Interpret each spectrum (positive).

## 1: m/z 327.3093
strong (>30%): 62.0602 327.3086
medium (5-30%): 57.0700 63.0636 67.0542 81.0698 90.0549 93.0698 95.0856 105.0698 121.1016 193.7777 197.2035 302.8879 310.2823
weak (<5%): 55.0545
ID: Fragments with one fitting formula: 121.1016 C9H13+, 105.0698 C8H9+, 95.0856 C7H11+, 93.0698 C7H9+, 90.0549 C3H8NO2+, 81.0698 C6H9+, 67.0542 C5H7+, 62.0602 C2H8NO+, 57.0700 C4H9+. RT 8.4 min.

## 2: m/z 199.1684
strong (>30%): 69.0696 [C5H9+ loss of C7H14O2] 74.0961 81.0695 [C6H9+ loss of C6H14O2] 83.0851 [C6H11+ loss of C6H12O2] 100.0751
medium (5-30%): 55.0542 [C4H7+ loss of C8H16O2] 57.0334 [C3H5O+ loss of C9H18O] 57.0698 [C4H9+ loss of C8H14O2] 67.0540 [C5H7+ loss of C7H16O2] 71.0487 [C4H7O+ loss of C8H16O] 79.0537 [C6H7+ loss of C6H16O2] 83.0488 [C5H7O+ loss of C7H16O] 85.0643 [C5H9O+ loss of C7H14O] 93.0695 [C7H9+ loss of C5H14O2] 95.0850 [C7H11+ loss of C5H12O2] 97.0641 [C6H9O+ loss of C6H14O] 97.1006 [C7H13+ loss of C5H10O2] 107.0850 [C8H11+ loss of C4H12O2] 109.1007 [C8H13+ loss of C4H10O2] 121.1005 [C9H13+ loss of C3H10O2] 135.1161 [C10H15+ loss of C2H8O2] 163.1471 [C12H19+ loss of 2 H2O]
ID: C12H23O2+; most likely C12H22O2 as [M+H]+. No structure assigned. (p = 0.72). RT 1.2 min.

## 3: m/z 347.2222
strong (>30%): 347.2213 [precursor]
medium (5-30%): 67.0548 [C5H7+] 81.0698 [C6H9+] 93.0699 [C7H9+] 95.0852 [C7H11+] 97.0648 [C6H9O+] 107.0851 [C8H11+] 117.0692 [C9H9+] 119.0863 [C9H11+] 121.0651 [C8H9O+] 125.0476 131.0852 [C10H11+] 145.1012 [C11H13+] 163.1106 173.0967 [C12H13O+ loss of C9H18O3] 228.7788
ID: [M+H]+ of C21H30O4, probably Corticosterone, CC12CCC(=O)C=C1CCC1C2C(O)CC2(C)C(C(=O)CO)CCC12. (p = 0.73). RT 5.0 min.
Possible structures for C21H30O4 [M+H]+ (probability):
  0.73 Corticosterone, CC12CCC(=O)C=C1CCC1C2C(O)CC2(C)C(C(=O)CO)CCC12
  0.08 6beta-hydroxy-11-deoxycorticosterone, CC12CCC(=O)C=C1C(O)CC1C2CCC2(C)C(C(=O)CO)CCC12
  0.05 CC(=O)C1CCC2C3=CC(=O)C4CC(O)C(O)CC4(C)C3CCC12C
  0.05 6beta,11alpha-Dihydroxyprogesterone, CC(=O)C1CCC2C3CC(O)C4=CC(=O)CCC4(C)C3C(O)CC12C
  0.09 other

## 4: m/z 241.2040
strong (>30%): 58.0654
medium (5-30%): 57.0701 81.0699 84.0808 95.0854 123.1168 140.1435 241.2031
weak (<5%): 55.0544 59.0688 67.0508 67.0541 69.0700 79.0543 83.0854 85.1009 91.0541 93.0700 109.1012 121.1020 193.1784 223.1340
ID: Fragments with one fitting formula: 140.1435 C9H18N+, 84.0808 C5H10N+, 58.0654 C3H8N+. RT 4.7 min.

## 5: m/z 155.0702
strong (>30%): 67.0542 [C5H7+ loss of C3H4O3] 81.0697 [C6H9+ loss of C2H2O3] 109.1010
medium (5-30%): 55.0544 [C4H7+ loss of C4H4O3] 71.0491 [C4H7O+ loss of C4H4O2] 72.9370 79.0541 [C6H7+ loss of C2H4O3] 83.0853 [C6H11+ loss of C2O3] 85.0646 [C5H9O+ loss of C3H2O2] 91.0542 [C7H7+ loss of CH2O2 + H2O] 93.0699 [C7H9+ loss of CH2O3] 95.0492 [C6H7O+ loss of C2H4O2] 95.0852 109.0646 [C7H9O+ loss of CH2O2] 111.0438 [C6H7O2+ loss of C2H4O] 111.0802 [C7H11O+ loss of CO2] 113.9635 114.0913 131.9739 137.0592 [C8H9O2+ loss of H2O] 137.0957 155.0706 [precursor]
ID: C8H11O3+; most likely C8H10O3 as [M+H]+. No structure assigned. (p = 0.73). RT 3.1 min.

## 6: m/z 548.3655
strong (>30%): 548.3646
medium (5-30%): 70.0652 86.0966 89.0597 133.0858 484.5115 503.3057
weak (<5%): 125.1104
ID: Precursor loses C2H7N to 503.3057. Fragments with one fitting formula: 133.0858 C6H13O3+, 89.0597 C4H9O2+, 86.0966 C5H12N+, 70.0652 C4H8N+. RT 4.2 min.

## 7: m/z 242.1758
strong (>30%): 85.0284 [C4H5O2+ loss of C9H19NO]
medium (5-30%): 83.0492 [C5H7O+ loss of C8H17NO2] 84.0806 [C5H10N+ loss of C8H14O3] 86.0967 [C5H12N+ loss of C8H12O3] 129.1022 185.0809 226.1795
weak (<5%): 55.0544 [C4H7+ loss of C9H17NO3] 57.0337 60.0811 111.9511 117.9903 123.1167 [C9H15+ loss of C4H9NO3] 180.1743 [C12H22N+ loss of CH2O3] 220.0586
ID: Tentative composition C13H24NO3+. (p = 0.85). RT 3.5 min.

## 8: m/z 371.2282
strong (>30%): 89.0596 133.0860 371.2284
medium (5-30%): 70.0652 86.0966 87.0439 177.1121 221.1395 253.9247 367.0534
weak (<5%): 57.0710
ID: Fragments with one fitting formula: 133.0860 C6H13O3+, 89.0596 C4H9O2+, 87.0439 C4H7O2+, 86.0966 C5H12N+, 70.0652 C4H8N+. Formula candidates: C17H31N4O5+ (82% of fragment height). RT 3.9 min.

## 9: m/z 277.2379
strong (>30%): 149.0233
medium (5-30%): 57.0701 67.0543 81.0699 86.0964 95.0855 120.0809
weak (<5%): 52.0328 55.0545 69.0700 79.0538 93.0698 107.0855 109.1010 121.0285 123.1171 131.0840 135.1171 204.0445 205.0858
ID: Fragments with one fitting formula: 120.0809 C8H10N+, 86.0964 C5H12N+, 67.0543 C5H7+, 57.0701 C4H9+. RT 4.0 min.

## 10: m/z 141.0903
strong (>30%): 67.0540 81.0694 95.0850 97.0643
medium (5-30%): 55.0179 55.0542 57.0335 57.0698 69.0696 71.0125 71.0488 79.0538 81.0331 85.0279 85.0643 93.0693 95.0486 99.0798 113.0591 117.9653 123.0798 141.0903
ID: Precursor loses H2O to 123.0798, CH2O2 to 95.0850, C2H6O to 95.0486, C2H4O2 to 81.0694. Fragments with one fitting formula: 95.0850 C7H11+, 93.0693 C7H9+, 85.0279 C4H5O2+, 81.0694 C6H9+, 81.0331 C5H5O+, 79.0538 C6H7+, 71.0488 C4H7O+, 71.0125 C3H3O2+, 69.0696 C5H9+, 67.0540 C5H7+, 57.0698 C4H9+, 57.0335 C3H5O+, 55.0542 C4H7+, 55.0179 C3H3O+. RT 1.2 min.

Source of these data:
Source: Mus musculus
Mass spectrometer: Q Exactive
Title: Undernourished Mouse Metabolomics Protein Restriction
